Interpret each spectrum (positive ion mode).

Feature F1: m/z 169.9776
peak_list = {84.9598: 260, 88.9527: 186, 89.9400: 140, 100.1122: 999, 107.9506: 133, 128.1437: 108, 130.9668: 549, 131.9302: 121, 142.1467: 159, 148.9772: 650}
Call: Probably not a sample metabolite as such: iron adduct ion, FeC4H6N2O2+. Retention 1.6 min.

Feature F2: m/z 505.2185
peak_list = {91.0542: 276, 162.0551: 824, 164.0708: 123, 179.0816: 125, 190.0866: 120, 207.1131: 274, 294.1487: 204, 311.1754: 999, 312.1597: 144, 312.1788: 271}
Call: Fragment formulas: 312.1597 C19H22NO3+, 311.1754 C19H23N2O2+, 294.1487 C19H20NO2+, 207.1131 C11H15N2O2+, 162.0551 C9H8NO2+, 91.0542 C7H7+. Tentatively CC(CCc1ccccc1)NCC(OC1OC(C(=O)O)C(O)C(O)C1O)c1ccc(O)c(C(N)=O)c1 or a related isomer (C25H32N2O9, [M+H]+). Likely class: Organooxygen compounds. Retention 3.0 min.
Possible structures for C25H32N2O9 [M+H]+ (probability): 0.53 CC(CCc1ccccc1)NCC(OC1OC(C(=O)O)C(O)C(O)C1O)c1ccc(O)c(C(N)=O)c1 | 0.47 something else

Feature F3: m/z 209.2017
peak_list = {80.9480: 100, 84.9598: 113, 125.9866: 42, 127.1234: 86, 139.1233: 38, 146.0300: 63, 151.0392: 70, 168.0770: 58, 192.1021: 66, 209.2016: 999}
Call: Fragments with one fitting formula: 139.1233 C8H15N2+, 127.1234 C7H15N2+. Retention 3.2 min.

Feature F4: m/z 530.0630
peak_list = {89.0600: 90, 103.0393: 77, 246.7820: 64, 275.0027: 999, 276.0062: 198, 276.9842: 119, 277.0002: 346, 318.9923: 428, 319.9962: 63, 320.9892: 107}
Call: Fragments with one fitting formula: 103.0393 C4H7O3+, 89.0600 C4H9O2+. Retention 4.0 min.

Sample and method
Species: Homo sapiens
MS platform: Q Exactive
Study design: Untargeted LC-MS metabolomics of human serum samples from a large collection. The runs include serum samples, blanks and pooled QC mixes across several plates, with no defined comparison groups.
Material: serum
Title: U19 T1000 Serum Untargeted Metabolomics
Keywords: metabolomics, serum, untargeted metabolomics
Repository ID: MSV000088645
